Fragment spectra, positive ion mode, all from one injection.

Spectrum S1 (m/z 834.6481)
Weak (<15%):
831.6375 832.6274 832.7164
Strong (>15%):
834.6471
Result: Best ion formula, uncertain: C47H89NNaO9+. Another ion of the same compound would help confirm this. Elutes at 672 s.

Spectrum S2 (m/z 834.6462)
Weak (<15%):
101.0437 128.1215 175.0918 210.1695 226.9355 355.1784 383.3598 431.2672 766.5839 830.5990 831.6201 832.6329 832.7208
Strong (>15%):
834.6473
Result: Best ion formula, uncertain: C47H89NNaO9+. Another ion of the same compound would help confirm this. Elutes at 674 s.

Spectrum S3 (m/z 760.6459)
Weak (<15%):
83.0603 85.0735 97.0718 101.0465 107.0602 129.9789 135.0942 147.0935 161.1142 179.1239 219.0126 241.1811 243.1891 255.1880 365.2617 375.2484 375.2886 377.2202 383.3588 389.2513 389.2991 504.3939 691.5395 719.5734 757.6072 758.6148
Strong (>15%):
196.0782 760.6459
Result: By mass alone: 107.0602 C6H7N2+, 83.0603 C4H7N2+. Elutes at 677 s.

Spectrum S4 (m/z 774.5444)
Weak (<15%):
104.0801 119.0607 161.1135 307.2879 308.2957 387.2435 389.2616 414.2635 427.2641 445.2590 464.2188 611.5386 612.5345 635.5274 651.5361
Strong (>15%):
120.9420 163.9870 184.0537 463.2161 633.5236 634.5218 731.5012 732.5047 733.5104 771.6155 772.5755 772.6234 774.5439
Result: A weak lead: PE O-38:5, C43H78NO7P, [M+Na]+. Another ion of the same compound would help confirm this. (p = 0.51). Elutes at 726 s.
Peaks: 774.5439: precursor; 731.5012: C41H73NaO7P+ (C2H5N lost); 414.2635: C25H36NO4+; 308.2957: C20H38NO+

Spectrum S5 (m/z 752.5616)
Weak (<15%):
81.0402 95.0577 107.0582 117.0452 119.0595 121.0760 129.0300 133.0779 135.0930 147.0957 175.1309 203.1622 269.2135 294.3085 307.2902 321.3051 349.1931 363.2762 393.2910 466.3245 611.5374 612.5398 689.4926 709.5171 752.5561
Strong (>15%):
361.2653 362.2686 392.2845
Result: Best ion formula, uncertain: C43H79NO7P+. This scan alone may not settle the call. (p = 0.72). Elutes at 728 s.
Peaks: 752.5561: precursor; 709.5171: C41H74O7P+ (C2H5N lost); 689.4926: C41H70O6P+ (C2H9NO lost); 611.5374: C41H71O3+

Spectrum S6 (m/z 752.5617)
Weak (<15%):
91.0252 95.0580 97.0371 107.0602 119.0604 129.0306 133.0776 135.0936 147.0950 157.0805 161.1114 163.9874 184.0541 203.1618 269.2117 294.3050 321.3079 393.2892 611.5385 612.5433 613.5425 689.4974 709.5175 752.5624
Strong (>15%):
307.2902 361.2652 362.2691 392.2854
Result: Best ion formula, uncertain: C43H79NO7P+. This scan alone may not settle the call. (p = 0.72). Elutes at 729 s.
Peaks: 752.5624: precursor; 709.5175: C41H74O7P+ (C2H5N lost); 611.5385: C41H71O3+; 269.2117: C16H29O3+; 129.0306: C2H10O4P+

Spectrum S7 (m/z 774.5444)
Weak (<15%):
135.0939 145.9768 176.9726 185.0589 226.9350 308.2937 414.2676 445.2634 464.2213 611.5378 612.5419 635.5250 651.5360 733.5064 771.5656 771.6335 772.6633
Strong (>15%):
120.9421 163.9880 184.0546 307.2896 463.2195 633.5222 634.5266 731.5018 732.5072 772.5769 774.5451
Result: Best ion formula, uncertain: C43H78NNaO7P+. Another ion of the same compound would help confirm this. Elutes at 729 s.

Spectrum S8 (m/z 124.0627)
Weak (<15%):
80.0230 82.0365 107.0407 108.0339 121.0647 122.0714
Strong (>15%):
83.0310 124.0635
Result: Unassigned. Elutes at 730 s.

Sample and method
Organism or sample type: Sarcophyton glaucum
MS platform: maXis
Run details: extract: dichloromethane-methanol (1:1); material: soft coral tissue, dried; latitude and longitude as deposited: 7.70 N, 134.56 E; genotype: clade D; method: C18 reverse phase, ESI positive, maXis
Project: Sarcophyton coral samples from Palau
